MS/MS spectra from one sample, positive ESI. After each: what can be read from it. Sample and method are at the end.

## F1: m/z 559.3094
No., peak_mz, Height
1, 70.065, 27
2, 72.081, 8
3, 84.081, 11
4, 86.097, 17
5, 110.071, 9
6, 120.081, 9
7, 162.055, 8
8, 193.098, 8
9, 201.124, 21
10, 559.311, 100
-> Small ions: 120.081 C8H10N+, 110.071 C5H8N3+, 86.097 C5H12N+, 84.081 C5H10N+, 72.081 C4H10N+, 70.065 C4H8N+. Often a marker: 120.081 (phenylalanine immonium), 110.071 (histidine immonium), 86.097 (leucine or isoleucine immonium); isomers are possible. No formula scored well. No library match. RT 203 s.

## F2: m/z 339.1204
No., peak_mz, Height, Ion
1, 81.070, 22, C6H9+
2, 83.049, 31, C5H7O+
3, 95.085, 20, C7H11+
4, 107.085, 17, C8H11+
5, 111.081, 18, C7H11O+
6, 119.086, 18, C9H11+
7, 177.055, 100, C10H9O3+
8, 222.022, 43, 
9, 321.215, 70, 
10, 339.122, 36, C18H20NaO5+ precursor
-> Best ion formula, uncertain: C18H20NaO5+. Another ion of the same compound would help confirm this. (p = 0.72). RT 198 s.

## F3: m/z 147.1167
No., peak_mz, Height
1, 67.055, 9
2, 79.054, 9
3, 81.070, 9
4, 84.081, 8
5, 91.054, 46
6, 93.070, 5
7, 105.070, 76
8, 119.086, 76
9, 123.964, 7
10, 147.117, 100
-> Precursor loses C2H4 to 119.086, C3H6 to 105.070, C4H8 to 91.054, C5H8 to 79.054. Small ions: 119.086 C9H11+, 105.070 C8H9+, 93.070 C7H9+, 91.054 C7H7+, 81.070 C6H9+, 79.054 C6H7+, 67.055 C5H7+. Often a marker: 91.054 (benzyl or tropylium); isomers are possible. No formula scored well. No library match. RT 202 s.

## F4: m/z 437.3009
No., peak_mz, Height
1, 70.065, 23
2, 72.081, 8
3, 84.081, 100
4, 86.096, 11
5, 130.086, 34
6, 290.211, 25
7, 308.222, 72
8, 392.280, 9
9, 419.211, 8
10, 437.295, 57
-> Formula candidates: C24H41N2O5+, score 0.63. Assuming C24H41N2O5+: fragment formulas: 392.280 C23H38NO4+, 308.222 C18H30NO3+, 290.211 C18H28NO2+, 130.086 C6H12NO2+, 86.096 C5H12N+, 84.081 C5H10N+, 72.081 C4H10N+, 70.065 C4H8N+. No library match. RT 199 s.

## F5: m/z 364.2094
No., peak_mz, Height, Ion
1, 154.084, 4, C6H13NNaO2+
2, 233.115, 8, C12H18NaO3+
3, 251.125, 15, C12H20NaO4+
4, 346.199, 41, C18H29NNaO4+
5, 347.203, 4, 
6, 364.210, 100, C18H31NNaO5+ precursor
-> Likely formula C18H31NO5 ([M+Na]+, ion C18H31NNaO5+). (p = 0.80). RT 199 s.

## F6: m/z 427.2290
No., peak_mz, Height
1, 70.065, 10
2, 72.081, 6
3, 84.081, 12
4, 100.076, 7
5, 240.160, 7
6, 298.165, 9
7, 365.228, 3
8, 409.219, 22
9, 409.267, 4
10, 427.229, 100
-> Precursor loses H2O to 409.219. Small ions: 100.076 C5H10NO+, 84.081 C5H10N+, 72.081 C4H10N+, 70.065 C4H8N+. Often a marker: 84.081 (lysine or pipecolate immonium), 70.065 (proline immonium); isomers are possible. No formula scored well. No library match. RT 198 s.

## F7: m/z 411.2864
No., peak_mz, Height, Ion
1, 70.065, 100, C4H8N+
2, 72.081, 26, C4H10N+
3, 87.092, 24, C4H11N2+
4, 110.071, 14, 
5, 120.081, 10, C8H10N+
6, 263.138, 14, 
7, 375.264, 23, C22H35N2O3+
8, 393.225, 15, 
9, 393.276, 43, C22H37N2O4+
10, 411.284, 26, C22H39N2O5+ precursor
-> Likely formula C22H38N2O5 ([M+H]+, ion C22H39N2O5+). (p = 0.81). RT 201 s.

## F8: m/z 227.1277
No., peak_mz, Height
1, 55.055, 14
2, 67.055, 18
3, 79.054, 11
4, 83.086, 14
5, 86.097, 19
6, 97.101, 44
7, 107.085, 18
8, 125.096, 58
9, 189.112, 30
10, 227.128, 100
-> Small ions: 125.096 C8H13O+, 107.085 C8H11+, 97.101 C7H13+, 86.097 C5H12N+, 83.086 C6H11+, 79.054 C6H7+, 67.055 C5H7+, 55.055 C4H7+. Often a marker: 86.097 (leucine or isoleucine immonium); isomers are possible. No formula scored well. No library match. RT 189 s.

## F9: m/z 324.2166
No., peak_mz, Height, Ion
1, 86.097, 100, C5H12N+
2, 105.070, 26, C8H9+
3, 132.102, 58, C6H14NO2+
4, 133.101, 68, C10H13+
5, 147.117, 46, C11H15+
6, 151.112, 47, C10H15O+
7, 202.084, 71, 
8, 250.086, 34, 
9, 252.102, 80, 
10, 278.081, 52, 
-> Likely JA-L-Ile, CCC=CCC1C(=O)CCC1CC(=O)NC(C(=O)O)C(C)CC or a close isomer (C18H29NO4, [M+H]+). Likely class: Carboxylic acids and derivatives. (p = 0.86). RT 191 s.
Possible structures for C18H29NO4 [M+H]+ (probability): JA-L-Ile, CCC=CCC1C(=O)CCC1CC(=O)NC(C(=O)O)C(C)CC, p=0.86; CCC=CCC1C(=O)CCC1CC(=O)NC(CC(C)C)C(=O)O, p=0.03; something else, p=0.11

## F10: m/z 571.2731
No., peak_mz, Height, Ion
1, 70.065, 80, C4H8N+
2, 72.081, 54, C4H10N+
3, 86.097, 57, C5H12N+
4, 138.053, 18, C5H9NNaO2+
5, 168.063, 15, C6H11NNaO3+
6, 188.068, 27, C9H11NNaO2+
7, 301.152, 61, 
8, 398.205, 100, C20H29N3NaO4+
9, 527.246, 18, C25H36N4NaO7+
10, 571.272, 48, C27H40N4NaO8+ precursor
-> Best ion formula, uncertain: C27H40N4NaO8+. Another ion of the same compound would help confirm this. (p = 0.70). RT 193 s.

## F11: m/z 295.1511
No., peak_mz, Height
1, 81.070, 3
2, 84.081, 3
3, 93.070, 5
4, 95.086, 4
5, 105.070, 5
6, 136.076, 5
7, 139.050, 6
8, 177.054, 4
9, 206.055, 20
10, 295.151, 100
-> Small ions: 105.070 C8H9+, 95.086 C7H11+, 93.070 C7H9+, 84.081 C5H10N+, 81.070 C6H9+. Often a marker: 84.081 (lysine or pipecolate immonium); isomers are possible. No formula scored well. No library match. RT 190 s.

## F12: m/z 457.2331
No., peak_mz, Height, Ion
1, 70.065, 26, C4H8N+
2, 84.081, 21, C5H10N+
3, 86.096, 33, C5H12N+
4, 107.049, 31, C7H7O+
5, 126.091, 63, C7H12NO+
6, 144.102, 65, C7H14NO2+
7, 206.117, 100, C12H16NO2+
8, 291.170, 37, C16H23N2O3+
9, 309.180, 41, C16H25N2O4+
10, 457.235, 25, C25H33N2O6+ precursor
-> Best ion formula, uncertain: C25H33N2O6+. (p = 0.50). RT 203 s.
Possible structures for C25H32N2O6 [M+H]+ (probability): O=C(O)CCCN(CCCNC(=O)CCc1ccc(O)cc1)C(=O)CCc1ccc(O)cc1 (in silico), p=0.12; something else, p=0.88

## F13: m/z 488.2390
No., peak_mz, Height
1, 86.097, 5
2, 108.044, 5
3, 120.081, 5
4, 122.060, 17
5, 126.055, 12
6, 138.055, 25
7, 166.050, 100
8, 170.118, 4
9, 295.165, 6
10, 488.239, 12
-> Small ions: 138.055 C7H8NO2+, 126.055 C6H8NO2+, 122.060 C7H8NO+, 120.081 C8H10N+, 108.044 C6H6NO+, 86.097 C5H12N+. Formula candidates: C25H34N3O7+, score 0.23. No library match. RT 192 s.

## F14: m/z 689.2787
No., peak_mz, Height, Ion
1, 179.056, 91, 
2, 221.065, 31, 
3, 227.055, 37, 
4, 319.106, 32, C17H16N2NaO3+
5, 345.141, 35, 
6, 360.107, 34, C18H18NO7+
7, 361.116, 100, 
8, 377.111, 49, 
9, 517.183, 29, 
10, 689.276, 50, C34H42N4NaO10+ precursor
-> Best ion formula, uncertain: C34H42N4NaO10+. (p = 0.59). RT 191 s.
Possible structures for C34H42N4O10 [M+Na]+ (probability): COC(=O)C1C(=O)c2c([nH]c(CC3NC(=O)C(C)=C3CCO)c2C)C1c1[nH]c(CC2NC(=O)C(C(O)CO)=C2C)c(C)c1CCC(=O)O (in silico), p=0.14; something else, p=0.86

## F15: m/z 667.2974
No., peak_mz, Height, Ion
1, 140.071, 15, C7H10NO2+
2, 166.086, 25, C9H12NO2+
3, 309.123, 18, C18H17N2O3+
4, 311.139, 25, C18H19N2O3+
5, 337.118, 100, C19H17N2O4+
6, 338.125, 36, C19H18N2O4+•
7, 339.132, 16, C16H21NO7+•
8, 369.144, 19, C20H21N2O5+
9, 452.218, 17, C25H30N3O5+
10, 478.198, 17, C26H28N3O6+
-> Best ion formula, uncertain: C34H43N4O10+. (p = 0.72). RT 191 s.

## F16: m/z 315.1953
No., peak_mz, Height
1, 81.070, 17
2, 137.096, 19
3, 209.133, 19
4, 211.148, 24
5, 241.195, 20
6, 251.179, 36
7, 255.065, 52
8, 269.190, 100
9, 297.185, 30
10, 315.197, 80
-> Precursor loses H2O to 297.185, CH2O2 to 269.190, CH2O2 + H2O to 251.179, C2H2O3 to 241.195. Small ions: 137.096 C9H13O+, 81.070 C6H9+. No formula scored well. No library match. RT 194 s.

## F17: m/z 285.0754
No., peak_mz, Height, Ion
1, 107.049, 5, C7H7O+
2, 121.065, 5, C8H9O+
3, 141.018, 5, C6H5O4+
4, 165.018, 62, C8H5O4+
5, 183.029, 100, C8H7O5+
6, 191.034, 7, C10H7O4+
7, 285.076, 22, C16H13O5+ precursor
-> Likely formula C16H12O5 ([M+H]+, ion C16H13O5+). (p = 0.71). RT 191 s.

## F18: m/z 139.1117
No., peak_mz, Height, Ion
1, 55.055, 15, C4H7+
2, 56.965, 100, 
3, 69.070, 37, C5H9+
4, 79.054, 18, C6H7+
5, 81.070, 27, C6H9+
6, 93.070, 41, C7H9+
7, 95.086, 33, C7H11+
8, 97.065, 18, C6H9O+
9, 121.101, 31, C9H13+
10, 139.112, 75, C9H15O+ precursor
-> Composition C9H15O+; not identified further. (p = 1.00). RT 200 s.
Possible structures (probability): Trans,cis-2,6-Nonadienal, CCC=CCCC=CC=O as [M+H]+, p=0.10; 4-Hydroxynonenal, CCCCCC(O)C=CC=O as [M+H-H2O]+, p=0.05; 2-prop-2-enylcyclohexan-1-one, C=CCC1CCCCC1=O as [M+H]+, p=0.03; something else, p=0.82

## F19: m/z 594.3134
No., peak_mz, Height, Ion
1, 70.065, 7, C4H8N+
2, 86.097, 33, C5H12N+
3, 120.081, 100, C8H10N+
4, 201.123, 82, C9H17N2O3+
5, 229.118, 41, C10H17N2O4+
6, 233.165, 21, C14H21N2O+
7, 261.159, 9, 
8, 301.107, 12, C17H17O5+
9, 331.165, 7, C18H23N2O4+
10, 376.188, 22, C19H26N3O5+
-> [M+H]+ of C28H43N5O9; a weak lead is CC(C)CC(NC(=O)C(NC(=O)C(N)CCC(=O)O)C(C)C)C(=O)NC(Cc1ccccc1)C(=O)NC(CO)C(=O)O or something close to it. Likely class: Polypeptides. (p = 0.53). RT 194 s.

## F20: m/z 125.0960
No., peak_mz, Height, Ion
1, 55.055, 63, C4H7+
2, 67.055, 14, C5H7+
3, 69.070, 20, C5H9+
4, 79.054, 25, C6H7+
5, 81.070, 34, C6H9+
6, 84.960, 100, 
7, 97.101, 28, C7H13+
8, 102.970, 22, 
9, 107.085, 18, C8H11+
10, 125.096, 91, C8H13O+ precursor
-> Likely formula C8H12O ([M+H]+, ion C8H13O+). (p = 0.78). RT 196 s.

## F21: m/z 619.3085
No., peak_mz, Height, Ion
1, 70.065, 44, C4H8N+
2, 86.096, 8, C5H12N+
3, 120.081, 100, C8H10N+
4, 181.097, 19, C9H13N2O2+
5, 199.108, 9, C9H15N2O3+
6, 209.093, 14, C10H13N2O3+
7, 217.098, 12, C12H13N2O2+
8, 262.118, 8, C13H16N3O3+
9, 263.102, 10, C13H15N2O4+
10, 471.190, 7, 
-> Likely formula C29H42N6O9 ([M+H]+, ion C29H43N6O9+). Likely class: Polypeptides. (p = 0.89). RT 196 s.

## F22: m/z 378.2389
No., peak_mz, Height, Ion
1, 70.065, 20, C4H8N+
2, 72.081, 46, C4H10N+
3, 81.070, 4, C6H9+
4, 86.096, 7, C5H12N+
5, 120.081, 100, C8H10N+
6, 219.149, 64, C13H19N2O+
7, 247.145, 16, C14H19N2O2+
-> [M+H]+ of C20H31N3O4; a weak lead is Phe-Leu-Val, CC(C)CC(NC(=O)C(N)Cc1ccccc1)C(=O)NC(C(=O)O)C(C)C or something close to it. Likely class: Polypeptides. (p = 0.52). RT 194 s.

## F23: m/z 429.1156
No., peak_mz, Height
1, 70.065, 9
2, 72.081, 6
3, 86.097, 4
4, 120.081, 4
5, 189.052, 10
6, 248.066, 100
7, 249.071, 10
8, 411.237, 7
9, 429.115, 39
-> Small ions: 72.081 C4H10N+, 70.065 C4H8N+. No formula scored well. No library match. RT 196 s.

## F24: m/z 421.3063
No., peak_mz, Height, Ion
1, 84.081, 79, C5H10N+
2, 86.097, 8, C5H12N+
3, 130.086, 28, C6H12NO2+
4, 167.070, 6, C9H11O3+
5, 168.079, 12, C9H12O3+•
6, 274.216, 11, C18H28NO+
7, 292.227, 100, C18H30NO2+
8, 293.230, 8, 
9, 376.286, 6, C23H38NO3+
10, 421.306, 73, C24H41N2O4+ precursor
-> Best ion formula, uncertain: C24H41N2O4+. (p = 0.73). RT 196 s.

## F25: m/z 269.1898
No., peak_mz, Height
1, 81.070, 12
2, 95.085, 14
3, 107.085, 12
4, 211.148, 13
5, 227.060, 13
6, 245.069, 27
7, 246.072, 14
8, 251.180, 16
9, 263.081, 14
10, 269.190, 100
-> Precursor loses H2O to 251.180. Small ions: 107.085 C8H11+, 95.085 C7H11+, 81.070 C6H9+. No formula scored well. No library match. RT 194 s.

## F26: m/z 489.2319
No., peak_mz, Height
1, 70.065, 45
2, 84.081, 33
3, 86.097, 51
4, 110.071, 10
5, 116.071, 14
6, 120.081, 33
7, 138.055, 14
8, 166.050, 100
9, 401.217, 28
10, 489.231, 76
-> Small ions: 138.055 C7H8NO2+, 120.081 C8H10N+, 116.071 C5H10NO2+, 110.071 C5H8N3+, 86.097 C5H12N+, 84.081 C5H10N+, 70.065 C4H8N+. Often a marker: 120.081 (phenylalanine immonium), 86.097 (leucine or isoleucine immonium), 84.081 (lysine or pipecolate immonium); isomers are possible. No formula scored well. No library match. RT 197 s.

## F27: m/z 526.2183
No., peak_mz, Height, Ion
1, 70.065, 21, C4H8N+
2, 140.070, 15, C7H10NO2+
3, 293.092, 12, C17H13N2O3+
4, 295.107, 12, C17H15N2O3+
5, 313.117, 20, C17H17N2O4+
6, 325.118, 32, C18H17N2O4+
7, 335.102, 17, C19H15N2O4+
8, 353.113, 100, C19H17N2O5+
9, 385.140, 12, C20H21N2O6+
10, 494.192, 20, C26H28N3O7+
-> Best ion formula, uncertain: C27H32N3O8+. (p = 0.53). RT 192 s.

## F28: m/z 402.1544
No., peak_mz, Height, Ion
1, 70.066, 21, 
2, 84.081, 20, 
3, 86.097, 20, 
4, 101.060, 8, C5H9O2+
5, 118.086, 29, 
6, 165.018, 53, C8H5O4+
7, 167.070, 10, C9H11O3+
8, 183.029, 64, C8H7O5+
9, 285.075, 100, C16H13O5+
10, 288.141, 8, 
-> Best ion formula, uncertain: C21H24NO7+. (p = 0.66). RT 194 s.

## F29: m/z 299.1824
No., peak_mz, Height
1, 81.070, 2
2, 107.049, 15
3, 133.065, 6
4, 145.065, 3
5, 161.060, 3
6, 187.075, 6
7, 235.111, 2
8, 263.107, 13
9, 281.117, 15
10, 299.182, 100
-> Small ions: 81.070 C6H9+. No formula scored well. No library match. RT 198 s.

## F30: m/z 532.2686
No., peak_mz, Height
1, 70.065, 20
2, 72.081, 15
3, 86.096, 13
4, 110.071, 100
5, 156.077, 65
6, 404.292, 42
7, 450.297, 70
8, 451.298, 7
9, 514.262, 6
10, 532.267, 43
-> Formula candidates: C24H42N3O8S+, score 0.56. If right, neutral C24H41N3O8S, [M+H]+. Assuming C24H42N3O8S+: fragment formulas: 450.297 C24H40N3O5+, 156.077 C6H10N3O2+, 110.071 C5H8N3+, 86.096 C5H12N+, 72.081 C4H10N+, 70.065 C4H8N+. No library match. RT 203 s.

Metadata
Species: Homo sapiens
MS platform: Q Exactive
Preparation in this study: Fecal samples resuspended in 5 or 50 percent ACN or MeOH; Q Exactive LC-MS/MS.
Sample: material: feces; extract: 5% acetonitrile
Study: Fecal characterization test dataset
Tags: feces
